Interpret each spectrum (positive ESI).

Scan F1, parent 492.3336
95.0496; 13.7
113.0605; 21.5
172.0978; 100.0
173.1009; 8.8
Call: Ranked ion formulas (unconfirmed): C28H46NO6+ (83% of fragment height). Under C28H46NO6+: fragment formulas: 172.0978 C8H14NO3+, 113.0605 C6H9O2+, 95.0496 C6H7O+. It comes off at 8.3 min.

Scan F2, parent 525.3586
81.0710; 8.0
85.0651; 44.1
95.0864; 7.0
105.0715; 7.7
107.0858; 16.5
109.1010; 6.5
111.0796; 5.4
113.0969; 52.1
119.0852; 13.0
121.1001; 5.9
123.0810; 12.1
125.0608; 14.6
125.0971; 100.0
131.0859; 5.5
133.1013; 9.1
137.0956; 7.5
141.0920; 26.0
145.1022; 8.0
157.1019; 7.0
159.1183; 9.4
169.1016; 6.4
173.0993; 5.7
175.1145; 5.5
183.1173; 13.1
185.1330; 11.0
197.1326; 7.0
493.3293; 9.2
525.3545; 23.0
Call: Ranked ion formulas (unconfirmed): C33H49O5+ (78% of fragment height). Under C33H49O5+: assigned ions: 197.1326 C15H17+, 185.1330 C14H17+, 183.1173 C14H15+, 169.1016 C13H13+, 159.1183 C12H15+, 157.1019 C12H13+, 145.1022 C11H13+, 141.0920 C8H13O2+, 133.1013 C10H13+, 131.0859 C10H11+, 125.0971 C8H13O+, 125.0608 C7H9O2+, 123.0810 C8H11O+, 113.0969 C7H13O+, 109.1010 C8H13+, 107.0858 C8H11+, 95.0864 C7H11+, 85.0651 C5H9O+, 81.0710 C6H9+. It comes off at 8.3 min.

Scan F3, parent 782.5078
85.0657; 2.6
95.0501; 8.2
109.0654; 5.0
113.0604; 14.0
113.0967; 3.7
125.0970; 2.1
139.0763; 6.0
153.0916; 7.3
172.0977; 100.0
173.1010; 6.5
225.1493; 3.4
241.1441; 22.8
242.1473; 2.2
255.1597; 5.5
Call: Low-mass fragments fit 172.0977 C8H14NO3+, 139.0763 C8H11O2+, 113.0604 C6H9O2+, 109.0654 C7H9O+, 95.0501 C6H7O+. It comes off at 8.3 min.

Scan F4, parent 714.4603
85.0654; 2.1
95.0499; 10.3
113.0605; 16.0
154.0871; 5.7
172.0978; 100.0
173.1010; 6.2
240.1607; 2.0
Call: Low-mass fragments fit 172.0978 C8H14NO3+, 154.0871 C8H12NO2+, 113.0605 C6H9O2+, 95.0499 C6H7O+. Ranked ion formulas (unconfirmed): C41H64NO9+ (91% of fragment height). It comes off at 8.3 min.

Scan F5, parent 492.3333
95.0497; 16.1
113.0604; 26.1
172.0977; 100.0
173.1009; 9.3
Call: Ranked ion formulas (unconfirmed): C28H46NO6+ (83% of fragment height). Under C28H46NO6+: assigned ions: 172.0977 C8H14NO3+, 113.0604 C6H9O2+, 95.0497 C6H7O+. It comes off at 8.3 min.

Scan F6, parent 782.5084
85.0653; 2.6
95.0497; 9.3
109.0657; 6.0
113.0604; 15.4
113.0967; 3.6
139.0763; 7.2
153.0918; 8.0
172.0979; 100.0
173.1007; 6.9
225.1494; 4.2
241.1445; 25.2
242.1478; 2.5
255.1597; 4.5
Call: Low-mass fragments fit 172.0979 C8H14NO3+, 139.0763 C8H11O2+, 113.0604 C6H9O2+, 109.0657 C7H9O+, 95.0497 C6H7O+. It comes off at 8.3 min.

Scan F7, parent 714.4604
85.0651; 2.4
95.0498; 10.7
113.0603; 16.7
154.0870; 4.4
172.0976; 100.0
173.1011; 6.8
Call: Low-mass fragments fit 172.0976 C8H14NO3+, 113.0603 C6H9O2+, 95.0498 C6H7O+. Ranked ion formulas (unconfirmed): C41H64NO9+ (90% of fragment height). It comes off at 8.3 min.

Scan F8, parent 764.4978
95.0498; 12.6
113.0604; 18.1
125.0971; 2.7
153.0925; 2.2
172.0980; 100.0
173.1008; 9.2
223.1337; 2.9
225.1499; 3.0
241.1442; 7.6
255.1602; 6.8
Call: Low-mass fragments fit 172.0980 C8H14NO3+, 113.0604 C6H9O2+, 95.0498 C6H7O+. It comes off at 8.3 min.

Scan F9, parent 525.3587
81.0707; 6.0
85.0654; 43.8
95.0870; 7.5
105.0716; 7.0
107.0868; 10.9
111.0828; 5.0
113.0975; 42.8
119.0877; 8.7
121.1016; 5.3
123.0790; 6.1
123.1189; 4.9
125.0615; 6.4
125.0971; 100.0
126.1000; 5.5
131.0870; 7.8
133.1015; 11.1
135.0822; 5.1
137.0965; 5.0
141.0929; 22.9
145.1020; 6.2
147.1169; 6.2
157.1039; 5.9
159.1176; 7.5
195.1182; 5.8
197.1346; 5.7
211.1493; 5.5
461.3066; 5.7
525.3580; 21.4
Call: Tentative composition C33H49O5+. Another ion of the same compound would help confirm this. Confidence 0.88. It comes off at 8.3 min.
Annotated peaks: 81.0707 = C6H9+; 85.0654 = C5H9O+; 95.0870 = C7H11+; 107.0868 = C8H11+; 113.0975 = C7H13O+; 121.1016 = C9H13+; 125.0971 = C8H13O+; 131.0870 = C10H11+; 133.1015 = C10H13+; 137.0965 = C9H13O+; 145.1020 = C11H13+; 147.1169 = C11H15+; 159.1176 = C12H15+; 195.1182 = C15H15+; 197.1346 = C15H17+; 211.1493 = C16H19+; 461.3066 = C31H41O3+ (loss of C2H8O2); 525.3580 = precursor

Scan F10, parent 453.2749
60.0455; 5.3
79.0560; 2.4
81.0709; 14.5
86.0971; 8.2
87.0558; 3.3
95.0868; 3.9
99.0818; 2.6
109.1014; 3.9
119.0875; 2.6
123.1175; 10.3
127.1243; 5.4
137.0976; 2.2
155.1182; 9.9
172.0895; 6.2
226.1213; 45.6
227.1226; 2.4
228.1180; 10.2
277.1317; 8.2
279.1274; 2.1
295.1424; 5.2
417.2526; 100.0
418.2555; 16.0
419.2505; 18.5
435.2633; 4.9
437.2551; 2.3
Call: Low-mass fragments fit 127.1243 C7H15N2+, 123.1175 C9H15+, 86.0971 C5H12N+, 81.0709 C6H9+. It comes off at 8.3 min.

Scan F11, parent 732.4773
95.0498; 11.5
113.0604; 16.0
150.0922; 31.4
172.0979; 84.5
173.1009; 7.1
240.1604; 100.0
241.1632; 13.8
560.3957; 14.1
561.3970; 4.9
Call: Low-mass fragments fit 172.0979 C8H14NO3+, 150.0922 C9H12NO+, 113.0604 C6H9O2+, 95.0498 C6H7O+. It comes off at 8.3 min.

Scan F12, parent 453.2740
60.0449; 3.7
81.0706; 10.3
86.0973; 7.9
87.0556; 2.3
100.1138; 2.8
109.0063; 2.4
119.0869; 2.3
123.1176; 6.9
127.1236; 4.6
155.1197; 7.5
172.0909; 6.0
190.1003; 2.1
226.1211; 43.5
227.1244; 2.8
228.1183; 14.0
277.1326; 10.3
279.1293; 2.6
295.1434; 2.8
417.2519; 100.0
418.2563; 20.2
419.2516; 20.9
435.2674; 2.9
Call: Low-mass fragments fit 123.1176 C9H15+, 86.0973 C5H12N+, 81.0706 C6H9+. It comes off at 8.4 min.

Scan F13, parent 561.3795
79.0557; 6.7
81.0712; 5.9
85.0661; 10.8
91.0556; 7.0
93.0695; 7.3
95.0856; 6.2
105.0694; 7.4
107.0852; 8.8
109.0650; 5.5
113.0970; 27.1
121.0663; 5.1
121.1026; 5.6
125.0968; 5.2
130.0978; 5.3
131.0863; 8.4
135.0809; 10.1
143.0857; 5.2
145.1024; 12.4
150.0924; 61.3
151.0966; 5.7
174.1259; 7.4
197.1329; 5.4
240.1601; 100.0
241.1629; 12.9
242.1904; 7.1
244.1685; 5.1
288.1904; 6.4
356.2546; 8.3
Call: Tentative composition C33H53O7+. A better scan would help confirm this. Much of the strong signal is not assigned to this ion. It comes off at 8.4 min.

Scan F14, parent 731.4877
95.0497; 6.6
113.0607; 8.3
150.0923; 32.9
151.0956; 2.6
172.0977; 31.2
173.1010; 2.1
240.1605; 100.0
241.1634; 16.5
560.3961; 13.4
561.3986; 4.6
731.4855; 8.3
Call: Low-mass fragments fit 172.0977 C8H14NO3+, 150.0923 C9H12NO+, 113.0607 C6H9O2+, 95.0497 C6H7O+. It comes off at 8.4 min.

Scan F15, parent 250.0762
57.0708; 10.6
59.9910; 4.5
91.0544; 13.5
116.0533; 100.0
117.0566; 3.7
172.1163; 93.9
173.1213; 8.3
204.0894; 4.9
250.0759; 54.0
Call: Low-mass fragments fit 91.0544 C7H7+, 57.0708 C4H9+. It comes off at 8.4 min.

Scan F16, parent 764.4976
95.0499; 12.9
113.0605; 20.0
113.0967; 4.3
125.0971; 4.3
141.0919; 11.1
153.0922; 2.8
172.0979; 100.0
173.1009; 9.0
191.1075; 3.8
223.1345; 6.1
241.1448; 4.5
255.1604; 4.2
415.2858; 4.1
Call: Low-mass fragments fit 172.0979 C8H14NO3+, 141.0919 C8H13O2+, 113.0605 C6H9O2+, 95.0499 C6H7O+. It comes off at 8.4 min.

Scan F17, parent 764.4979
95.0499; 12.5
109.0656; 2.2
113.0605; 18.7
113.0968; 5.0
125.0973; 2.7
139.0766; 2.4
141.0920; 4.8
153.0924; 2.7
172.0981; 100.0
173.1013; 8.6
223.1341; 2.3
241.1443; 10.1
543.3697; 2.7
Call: Low-mass fragments fit 172.0981 C8H14NO3+, 113.0605 C6H9O2+, 95.0499 C6H7O+. It comes off at 8.4 min.

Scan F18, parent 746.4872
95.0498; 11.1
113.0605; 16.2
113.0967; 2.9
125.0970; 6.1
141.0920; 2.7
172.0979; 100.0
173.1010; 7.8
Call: Low-mass fragments fit 172.0979 C8H14NO3+, 125.0970 C8H13O+, 113.0605 C6H9O2+, 95.0498 C6H7O+. Ranked ion formulas (unconfirmed): C42H68NO10+ (88% of fragment height). It comes off at 8.4 min.

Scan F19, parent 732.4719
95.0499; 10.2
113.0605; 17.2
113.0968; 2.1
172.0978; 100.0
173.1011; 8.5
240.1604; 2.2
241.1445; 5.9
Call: Low-mass fragments fit 172.0978 C8H14NO3+, 113.0605 C6H9O2+, 95.0499 C6H7O+. It comes off at 8.4 min.

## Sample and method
Source: Streptomyces sp. BRA-346
Instrument: ESI-qQTOF Impact II
Method: positive mode UPLC-MS/MS
Extract: ethyl acetate crude extract
Dose: 100 uM
Treatment: procaine
Title: Streptomyces sp. BRA-346 ChemicalElicitation Sup
MassIVE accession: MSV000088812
